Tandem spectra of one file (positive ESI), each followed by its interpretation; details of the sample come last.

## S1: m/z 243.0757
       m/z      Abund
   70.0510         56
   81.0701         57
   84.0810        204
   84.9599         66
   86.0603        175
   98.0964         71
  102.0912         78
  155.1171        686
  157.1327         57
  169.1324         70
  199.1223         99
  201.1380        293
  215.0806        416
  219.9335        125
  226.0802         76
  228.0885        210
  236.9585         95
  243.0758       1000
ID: Neutral losses: CO to 215.0806. By mass alone: 86.0603 C4H8NO+, 84.0810 C5H10N+, 81.0701 C6H9+. RT = 149 s

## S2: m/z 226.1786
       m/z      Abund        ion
   81.0701        312 C6H9+ loss of C7H15NO2
   83.0857        333 C6H11+ loss of C7H13NO2
   90.9768       1000
   93.0700        188 C7H9+ loss of C6H15NO2
   95.0856        307 C7H11+ loss of C6H13NO2
   97.1012        241 C7H13+ loss of C6H11NO2
  100.1121        222 C6H14N+ loss of C7H10O2
  107.0854        241 C8H11+ loss of C5H13NO2
  121.1008        219
  122.0679        154
  163.1474        478 C12H19+ loss of CH5NO2
  164.9301        159
  165.0540        159
  166.0572        421
  180.1740        998 C12H22N+ loss of CH2O2
  199.0858        546
  210.1844        182
  226.1789        642 C13H24NO2+ (precursor)
ID: Tentative composition C13H24NO2+. A better scan would help confirm this. RT = 83 s

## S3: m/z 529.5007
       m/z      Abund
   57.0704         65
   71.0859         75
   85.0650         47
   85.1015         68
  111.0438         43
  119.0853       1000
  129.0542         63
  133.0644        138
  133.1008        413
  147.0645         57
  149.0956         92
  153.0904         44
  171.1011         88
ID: By mass alone: 133.1008 C10H13+, 119.0853 C9H11+, 85.1015 C6H13+, 71.0859 C5H11+, 57.0704 C4H9+. RT = 194 s

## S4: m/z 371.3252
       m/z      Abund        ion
   57.0705        128    C4H9+
   71.0859        169   C5H11+
   89.0598        205
   90.9769         62
   91.0575        394
  101.0597        302  C5H9O2+
  111.0439        215  C6H7O2+
  114.0733         63
  129.0542        617  C6H9O3+
  133.0855        101
  147.0646        819
  232.9273         74
  250.9380         85
  268.2624       1000 C17H34NO+ loss of C4H9NO2
  269.2659        135
  285.0086        135
  303.0189         65
  328.0809         77
ID: Tentative composition C21H43N2O3+. RT = 143 s

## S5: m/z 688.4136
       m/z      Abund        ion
   80.9482         40
   86.0966        469  C5H12N+
   89.0598         65  C4H9O2+
  125.0959         43  C8H13O+
  146.9813        384 C2H5NaO4P+
  189.1114         78 C9H17O4+
  211.0932         41 C9H16NaO4+
  227.1270        236 C12H19O4+
  249.1091         85 C12H18NaO4+
  478.3278        163
  483.3657         69
  505.3485       1000 C28H50NaO6+ loss of C5H14NO4P
  506.3513        266
  629.3406         85 C30H55NaO10P+ loss of C3H9N
ID: Probably PC 25:1;O2, C33H64NO10P, as [M+Na]+. RT = 244 s

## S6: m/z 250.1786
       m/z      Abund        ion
   57.0705         73 C4H9+ loss of C11H15NO2
   80.9481        105
   98.9842        634
  107.0490         41 C7H7O+ loss of C8H17NO
  133.0644        630 C9H9O+ loss of C6H15NO
  133.1007         42 C10H13+ loss of C5H11NO2
  150.0670        240 C9H10O2+•
  160.1241         66
  161.0955       1000 C11H13O+ loss of C4H11NO
  162.0988        135
  164.9305         50
  176.1190         57
  191.0693         69
  194.1169        774 C11H16NO2+ loss of C4H8
  195.1203         90
  218.0915         46
  238.8972         81
  250.1784        179 C15H24NO2+ (precursor)
ID: C15H24NO2+; most likely C15H23NO2 as [M+H]+. No structure assigned. RT = 110 s

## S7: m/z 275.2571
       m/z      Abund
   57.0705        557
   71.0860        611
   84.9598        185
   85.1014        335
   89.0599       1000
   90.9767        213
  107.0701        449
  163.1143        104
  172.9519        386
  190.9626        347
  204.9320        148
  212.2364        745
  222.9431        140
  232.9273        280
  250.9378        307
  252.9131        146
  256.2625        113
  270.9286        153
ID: [M+H]+ of C16H34O3; a weak lead is 2-(2-dodecoxyethoxy)ethanol, CCCCCCCCCCCCOCCOCCO or something close to it. RT = 231 s

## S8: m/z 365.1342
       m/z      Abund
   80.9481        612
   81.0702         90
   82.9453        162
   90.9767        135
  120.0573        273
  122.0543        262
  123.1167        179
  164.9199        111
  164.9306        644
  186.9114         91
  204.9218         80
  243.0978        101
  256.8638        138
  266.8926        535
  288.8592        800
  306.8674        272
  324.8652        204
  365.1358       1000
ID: By mass alone: 81.0702 C6H9+. RT = 112 s

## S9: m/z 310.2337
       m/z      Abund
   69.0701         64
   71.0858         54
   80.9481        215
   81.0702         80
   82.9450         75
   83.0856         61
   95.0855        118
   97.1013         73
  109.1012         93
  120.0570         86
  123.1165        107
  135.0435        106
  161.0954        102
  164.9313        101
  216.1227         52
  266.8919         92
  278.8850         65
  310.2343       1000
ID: Ion formula C16H33NNaO3+; adduct and structure open. This ion alone may not settle the call. RT = 125 s

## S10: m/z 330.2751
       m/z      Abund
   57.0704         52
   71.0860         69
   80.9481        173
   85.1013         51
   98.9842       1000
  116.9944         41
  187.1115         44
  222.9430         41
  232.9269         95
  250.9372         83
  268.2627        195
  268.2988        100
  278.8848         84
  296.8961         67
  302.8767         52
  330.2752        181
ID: Ion formula C20H37NNaO+; adduct and structure open. This ion alone may not settle the call. RT = 311 s

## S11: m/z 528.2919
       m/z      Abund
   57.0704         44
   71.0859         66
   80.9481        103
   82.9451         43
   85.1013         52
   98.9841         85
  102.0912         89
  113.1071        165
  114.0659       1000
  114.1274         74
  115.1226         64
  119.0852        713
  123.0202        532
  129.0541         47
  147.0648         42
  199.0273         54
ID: By mass alone: 119.0852 C9H11+, 115.1226 C6H15N2+, 114.1274 C7H16N+, 114.0659 C4H8N3O+, 113.1071 C6H13N2+, 85.1013 C6H13+, 71.0859 C5H11+. RT = 94 s

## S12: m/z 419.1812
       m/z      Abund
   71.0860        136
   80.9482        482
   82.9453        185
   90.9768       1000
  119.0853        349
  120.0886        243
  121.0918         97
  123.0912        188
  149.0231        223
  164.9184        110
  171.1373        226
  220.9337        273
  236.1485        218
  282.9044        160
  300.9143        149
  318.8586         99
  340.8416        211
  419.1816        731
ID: By mass alone: 123.0912 C7H11N2+, 119.0853 C9H11+, 71.0860 C5H11+. RT = 120 s

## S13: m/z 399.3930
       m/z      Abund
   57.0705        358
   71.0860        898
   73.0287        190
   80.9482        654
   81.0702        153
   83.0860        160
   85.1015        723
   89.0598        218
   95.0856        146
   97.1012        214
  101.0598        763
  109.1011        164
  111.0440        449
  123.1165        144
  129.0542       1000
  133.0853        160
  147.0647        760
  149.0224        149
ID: By mass alone: 109.1011 C8H13+, 101.0598 C5H9O2+, 97.1012 C7H13+, 95.0856 C7H11+, 89.0598 C4H9O2+, 85.1015 C6H13+, 83.0860 C6H11+, 81.0702 C6H9+, 73.0287 C3H5O2+, 71.0860 C5H11+, 57.0705 C4H9+. RT = 283 s

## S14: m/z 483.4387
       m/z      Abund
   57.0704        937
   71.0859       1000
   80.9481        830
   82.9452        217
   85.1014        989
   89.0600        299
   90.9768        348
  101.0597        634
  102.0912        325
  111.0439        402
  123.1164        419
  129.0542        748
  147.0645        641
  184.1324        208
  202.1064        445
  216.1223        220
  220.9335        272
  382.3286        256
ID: By mass alone: 101.0597 C5H9O2+, 89.0600 C4H9O2+, 85.1014 C6H13+, 71.0859 C5H11+, 57.0704 C4H9+. RT = 123 s

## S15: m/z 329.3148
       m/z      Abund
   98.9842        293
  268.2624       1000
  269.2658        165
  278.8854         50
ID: Tentative formulas, best first: C19H41N2O2+, score 0.20. RT = 137 s

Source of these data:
Species: Mus musculus
Mass spectrometer: Q Exactive Plus
Study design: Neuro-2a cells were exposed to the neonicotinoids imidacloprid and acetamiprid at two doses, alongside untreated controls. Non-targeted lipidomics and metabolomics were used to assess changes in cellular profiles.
Sample: strain: Neuro-2a; material: cells; treatment: imidacloprid
Project: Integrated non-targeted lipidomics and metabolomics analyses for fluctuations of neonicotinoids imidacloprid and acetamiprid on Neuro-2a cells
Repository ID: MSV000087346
